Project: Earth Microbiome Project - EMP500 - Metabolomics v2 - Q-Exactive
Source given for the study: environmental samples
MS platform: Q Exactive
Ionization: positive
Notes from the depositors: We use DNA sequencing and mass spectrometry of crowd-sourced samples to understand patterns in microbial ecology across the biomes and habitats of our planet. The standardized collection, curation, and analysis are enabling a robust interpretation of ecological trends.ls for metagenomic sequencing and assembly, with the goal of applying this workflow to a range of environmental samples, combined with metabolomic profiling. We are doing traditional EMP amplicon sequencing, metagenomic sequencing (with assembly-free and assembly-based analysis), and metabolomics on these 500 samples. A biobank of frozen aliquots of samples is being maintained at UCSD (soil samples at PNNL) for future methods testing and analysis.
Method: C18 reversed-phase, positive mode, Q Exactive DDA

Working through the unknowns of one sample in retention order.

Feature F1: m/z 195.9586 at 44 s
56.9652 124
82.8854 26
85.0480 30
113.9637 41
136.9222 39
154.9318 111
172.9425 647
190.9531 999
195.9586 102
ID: Likely inorganic or metal-containing ion.

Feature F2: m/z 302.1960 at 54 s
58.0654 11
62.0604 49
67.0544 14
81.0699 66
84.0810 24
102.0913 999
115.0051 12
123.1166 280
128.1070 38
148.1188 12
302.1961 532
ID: [M+H]+ of C15H27NO5; best candidate, uncertain: CC1(C)CC(OC(=O)CCC(=O)O)CC(C)(C)N1CCO.
Candidates for C15H27NO5 [M+H]+, with the chance of each: CC1(C)CC(OC(=O)CCC(=O)O)CC(C)(C)N1CCO 65%; CC1(C)CC(O)CC(C)(C)N1CCOC(=O)CCC(=O)O 5%; CCON1C(C)(C)CC(OC(=O)CCC(=O)O)CC1(C)C 4%; CC(O)N1C(C)(C)CC(OC(=O)CCC(=O)O)CC1(C)C 3%; something else 23%
Fragment ions: m/z 302.1961 C15H28NO5+ precursor; m/z 123.1166 C9H15+; m/z 102.0913 C5H12NO+; m/z 81.0699 C6H9+; m/z 62.0604 C2H8NO+

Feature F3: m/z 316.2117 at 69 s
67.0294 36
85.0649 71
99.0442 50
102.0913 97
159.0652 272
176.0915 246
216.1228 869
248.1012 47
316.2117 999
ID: [M+H]+ of C16H29NO5; best candidate, uncertain: COC(=O)CCC(=O)OCCN1C(C)(C)CC(O)CC1(C)C.
Candidates for C16H29NO5 [M+H]+, with the chance of each: COC(=O)CCC(=O)OCCN1C(C)(C)CC(O)CC1(C)C 65%; C=C(CC(=O)OC)OOCCN1C(C)(C)CC(O)CC1(C)C 6%; COC(=O)CCC(=O)OCCN1C(C)(C)CCC(O)C1(C)C 3%; something else 26%
Fragment ions: m/z 316.2117 C16H30NO5+ precursor; m/z 216.1228 C10H18NO4+; m/z 176.0915 C7H14NO4+; m/z 159.0652 C7H11O4+; m/z 102.0913 C5H12NO+; m/z 99.0442 C5H7O2+; m/z 85.0649 C5H9O+

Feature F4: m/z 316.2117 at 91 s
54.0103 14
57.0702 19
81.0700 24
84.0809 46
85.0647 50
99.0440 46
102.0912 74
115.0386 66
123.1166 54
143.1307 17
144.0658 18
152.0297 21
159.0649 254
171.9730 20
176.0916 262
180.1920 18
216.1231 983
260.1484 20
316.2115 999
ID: [M+H]+ of C16H29NO5; best candidate, uncertain: COC(=O)CCC(=O)OCCN1C(C)(C)CC(O)CC1(C)C.
Candidates for C16H29NO5 [M+H]+, with the chance of each: COC(=O)CCC(=O)OCCN1C(C)(C)CC(O)CC1(C)C 66%; C=C(CC(=O)OC)OOCCN1C(C)(C)CC(O)CC1(C)C 6%; COC(=O)CCC(=O)OCCN1C(C)(C)CCC(O)C1(C)C 3%; something else 25%
Fragment ions: m/z 316.2115 C16H30NO5+ precursor; m/z 216.1231 C10H18NO4+; m/z 176.0916 C7H14NO4+; m/z 159.0649 C7H11O4+; m/z 123.1166 C9H15+; m/z 115.0386 C5H7O3+; m/z 102.0912 C5H12NO+; m/z 99.0440 C5H7O2+; m/z 85.0647 C5H9O+; m/z 84.0809 C5H10N+

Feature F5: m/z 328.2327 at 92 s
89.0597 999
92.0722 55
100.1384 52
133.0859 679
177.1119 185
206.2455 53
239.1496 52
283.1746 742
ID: [M+NH4]+ of C14H30O7; best candidate, uncertain: CCOCCOCCOCCOCCOCCOCCO. Class: Organooxygen compounds.
Candidates for C14H30O7 [M+NH4]+, with the chance of each: CCOCCOCCOCCOCCOCCOCCO 63%; something else 37%
Fragment ions: m/z 283.1746 C12H27O7+ (C2H7N lost); m/z 239.1496 C10H23O6+ (C4H11NO lost); m/z 177.1119 C8H17O4+; m/z 133.0859 C6H13O3+; m/z 89.0597 C4H9O2+

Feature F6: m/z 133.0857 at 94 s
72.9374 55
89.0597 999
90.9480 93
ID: C6H13O3+; most likely C6H12O3 as [M+H]+. No structure assigned.
Candidates, with the chance of each: Paraldehyde, CC1OC(C)OC(C)O1 as [M+H]+ 46%; 9-Crown-3, C1COCCOCCO1 as [M+H]+ 12%; Triethylene glycol, OCCOCCOCCO as [M+H-H2O]+ 7%; something else 35%
Fragment ions: m/z 89.0597 C4H9O2+ (C2H4O lost)

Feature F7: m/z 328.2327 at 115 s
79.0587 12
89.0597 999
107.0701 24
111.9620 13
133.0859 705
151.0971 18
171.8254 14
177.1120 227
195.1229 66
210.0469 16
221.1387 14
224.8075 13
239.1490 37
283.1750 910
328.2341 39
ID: [M+NH4]+ of C14H30O7; best candidate, uncertain: CCOCCOCCOCCOCCOCCOCCO. Class: Organooxygen compounds.
Candidates for C14H30O7 [M+NH4]+, with the chance of each: CCOCCOCCOCCOCCOCCOCCO 63%; something else 37%
Fragment ions: m/z 328.2341 C14H34NO7+ precursor; m/z 283.1750 C12H27O7+ (C2H7N lost); m/z 195.1229 C8H19O5+; m/z 177.1120 C8H17O4+; m/z 133.0859 C6H13O3+; m/z 89.0597 C4H9O2+

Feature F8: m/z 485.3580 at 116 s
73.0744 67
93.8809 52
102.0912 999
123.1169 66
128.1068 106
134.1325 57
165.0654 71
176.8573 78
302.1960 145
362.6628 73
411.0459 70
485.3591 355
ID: [M+H]+ of C26H48N2O6; best candidate, uncertain: CC1(C)CC(OC(=O)CCC(=O)OC2CC(C)(C)N(CCO)C(C)(C)C2)CC(C)(C)N1CCO.
Candidates for C26H48N2O6 [M+H]+, with the chance of each: CC1(C)CC(OC(=O)CCC(=O)OC2CC(C)(C)N(CCO)C(C)(C)C2)CC(C)(C)N1CCO 69%; CCON1C(C)(C)CC(OC(=O)CCC(=O)OC2CC(C)(C)N(OCC)C(C)(C)C2)CC1(C)C 4%; something else 27%
Fragment ions: m/z 485.3591 C26H49N2O6+ precursor; m/z 302.1960 C15H28NO5+; m/z 165.0654 C8H9N2O2+; m/z 128.1068 C7H14NO+; m/z 123.1169 C9H15+; m/z 102.0912 C5H12NO+

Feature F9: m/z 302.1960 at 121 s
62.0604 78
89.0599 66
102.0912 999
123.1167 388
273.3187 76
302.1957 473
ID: [M+H]+ of C15H27NO5; a weak lead is CC1(C)CC(OC(=O)CCC(=O)O)CC(C)(C)N1CCO or something close to it.
Candidates for C15H27NO5 [M+H]+, with the chance of each: CC1(C)CC(OC(=O)CCC(=O)O)CC(C)(C)N1CCO 41%; something else 59%
Fragment ions: m/z 302.1957 C15H28NO5+ precursor; m/z 123.1167 C9H15+; m/z 102.0912 C5H12NO+; m/z 89.0599 C4H9O2+; m/z 62.0604 C2H8NO+

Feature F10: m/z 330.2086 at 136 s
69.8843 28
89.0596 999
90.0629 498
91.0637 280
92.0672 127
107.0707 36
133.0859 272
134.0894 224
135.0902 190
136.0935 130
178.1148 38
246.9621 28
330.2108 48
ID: Low-mass fragments fit 133.0859 C6H13O3+, 89.0596 C4H9O2+. No formula scored well. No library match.

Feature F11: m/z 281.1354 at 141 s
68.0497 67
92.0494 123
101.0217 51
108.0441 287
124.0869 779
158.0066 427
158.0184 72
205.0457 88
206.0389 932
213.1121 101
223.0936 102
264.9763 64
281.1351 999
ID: Ion formula probably C13H22NaO5+. This scan alone may not settle the call.

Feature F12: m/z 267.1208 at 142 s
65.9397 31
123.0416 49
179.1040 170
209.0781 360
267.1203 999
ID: Ion formula probably C12H20NaO5+. This scan alone may not settle the call.
Fragment ions: m/z 267.1203 C12H20NaO5+ precursor; m/z 209.0781 C9H14NaO4+ (C3H6O lost); m/z 179.1040 C9H16NaO2+ (C3H4O3 lost); m/z 123.0416 C5H8NaO2+

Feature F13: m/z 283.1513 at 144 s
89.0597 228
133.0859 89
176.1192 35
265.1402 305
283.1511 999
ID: Ion formula probably C13H24NaO5+. This scan alone may not settle the call.
Fragment ions: m/z 283.1511 C13H24NaO5+ precursor; m/z 265.1402 C13H22NaO4+ (H2O lost); m/z 176.1192 C12H16O+•; m/z 133.0859 C6H13O3+; m/z 89.0597 C4H9O2+

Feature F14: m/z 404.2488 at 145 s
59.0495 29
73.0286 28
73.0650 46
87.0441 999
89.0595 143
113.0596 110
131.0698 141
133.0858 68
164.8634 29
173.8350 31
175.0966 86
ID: Ion formula probably C16H38NO10+. This ion alone may not settle the call.
Fragment ions: m/z 175.0966 C8H15O4+; m/z 133.0858 C6H13O3+; m/z 131.0698 C6H11O3+; m/z 113.0596 C6H9O2+; m/z 89.0595 C4H9O2+; m/z 87.0441 C4H7O2+; m/z 73.0650 C4H9O+

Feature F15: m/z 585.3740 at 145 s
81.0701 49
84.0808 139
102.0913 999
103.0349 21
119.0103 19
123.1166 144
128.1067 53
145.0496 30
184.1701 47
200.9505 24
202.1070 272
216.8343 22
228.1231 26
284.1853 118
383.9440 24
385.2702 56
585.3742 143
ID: Ion formula probably C30H53N2O9+.
Candidates for C30H52N2O9 [M+H]+, with the chance of each: CC1(C)CC(OC(=O)CCC(=O)OC2CC(C)(C)N(CCOC(=O)CCC(=O)O)C(C)(C)C2)CC(C)(C)N1CCO (in silico) 10%; something else 90%
Fragment ions: m/z 585.3742 C30H53N2O9+ precursor; m/z 385.2702 C20H37N2O5+; m/z 284.1853 C15H26NO4+; m/z 202.1070 C9H16NO4+; m/z 184.1701 C11H22NO+; m/z 128.1067 C7H14NO+; m/z 123.1166 C9H15+; m/z 102.0913 C5H12NO+; m/z 84.0808 C5H10N+; m/z 81.0701 C6H9+

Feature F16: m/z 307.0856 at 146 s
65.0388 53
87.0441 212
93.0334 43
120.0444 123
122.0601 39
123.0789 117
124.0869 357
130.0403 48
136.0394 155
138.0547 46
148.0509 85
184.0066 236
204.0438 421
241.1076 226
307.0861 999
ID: [M+H]+ of C13H14N4O3S, probably Cc1cc(C)nc(NS(=O)(=O)c2ccc(NC=O)cc2)n1. Class: Benzene and substituted derivatives.
Candidates for C13H14N4O3S [M+H]+, with the chance of each: Cc1cc(C)nc(NS(=O)(=O)c2ccc(NC=O)cc2)n1 72%; something else 28%
Fragment ions: m/z 307.0861 C13H15N4O3S+ precursor; m/z 241.1076 C13H13N4O+ (H2O2S lost); m/z 204.0438 C6H10N3O3S+; m/z 184.0066 C7H6NO3S+ from *S(=O)(=O)c1ccc(NC=O)cc1; m/z 148.0509 C7H6N3O+; m/z 138.0547 C7H8NO2+; m/z 136.0394 C7H6NO2+; m/z 130.0403 C7H4N3+; m/z 124.0869 C6H10N3+ from *Nc1nc(C)cc(C)n1; m/z 123.0789 C6H9N3+•; m/z 122.0601 C7H8NO+ from *c1ccc(NC=O)cc1; m/z 120.0444 C7H6NO+ from *c1ccc(NC=O)cc1; m/z 93.0334 C6H5O+; m/z 87.0441 C4H7O2+; m/z 65.0388 C5H5+

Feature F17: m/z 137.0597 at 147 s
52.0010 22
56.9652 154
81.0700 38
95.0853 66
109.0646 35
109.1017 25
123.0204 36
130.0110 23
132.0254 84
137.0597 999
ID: Ion formula probably C8H9O2+. May be an in-source fragment.

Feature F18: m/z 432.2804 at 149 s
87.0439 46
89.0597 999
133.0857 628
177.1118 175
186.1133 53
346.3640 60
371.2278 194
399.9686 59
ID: [M+NH4]+ of C18H38O10, probably Nonaethylene glycol, OCCOCCOCCOCCOCCOCCOCCOCCOCCO. Class: Organooxygen compounds.
Candidates for C18H38O10 [M+NH4]+, with the chance of each: Nonaethylene glycol, OCCOCCOCCOCCOCCOCCOCCOCCOCCO 86%; something else 14%
Fragment ions: m/z 371.2278 C16H35O9+ from *OCCOCCOCCOCCOCCOCCOCCOCCO; m/z 186.1133 C9H16NO3+; m/z 177.1118 C8H17O4+ from *CCOCCOCCOCCO; m/z 133.0857 C6H13O3+ from *CCOCCOCCO; m/z 89.0597 C4H9O2+ from *CCOCCO; m/z 87.0439 C4H7O2+

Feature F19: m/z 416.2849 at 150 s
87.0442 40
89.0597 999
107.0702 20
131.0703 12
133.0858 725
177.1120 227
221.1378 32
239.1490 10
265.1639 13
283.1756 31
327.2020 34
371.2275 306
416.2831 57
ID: C18H42NO9+; most likely C18H38O9 as [M+NH4]+. No structure assigned. Class: Organooxygen compounds.
Candidates for C18H38O9 [M+NH4]+, with the chance of each: 3,6,9,12,15,18,21,24-octaoxahexacosan-1-ol, CCOCCOCCOCCOCCOCCOCCOCCOCCO 41%; something else 59%
Fragment ions: m/z 416.2831 C18H42NO9+ precursor; m/z 371.2275 C16H35O9+ (C2H7N lost); m/z 177.1120 C8H17O4+; m/z 133.0858 C6H13O3+; m/z 89.0597 C4H9O2+
